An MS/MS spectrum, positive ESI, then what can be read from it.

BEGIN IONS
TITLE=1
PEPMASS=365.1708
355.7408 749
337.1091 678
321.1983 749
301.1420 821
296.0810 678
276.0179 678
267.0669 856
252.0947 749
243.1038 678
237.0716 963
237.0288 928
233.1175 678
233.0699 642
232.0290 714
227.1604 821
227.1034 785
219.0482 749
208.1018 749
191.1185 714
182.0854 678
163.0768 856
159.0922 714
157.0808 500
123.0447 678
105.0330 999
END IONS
Best ion formula, uncertain: C18H25N2O6+. This spectrum alone may not be enough to confirm it. RT = 0.8 min

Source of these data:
Source: Homo sapiens
MS platform: maXis
Sample: material: skin swab
Study: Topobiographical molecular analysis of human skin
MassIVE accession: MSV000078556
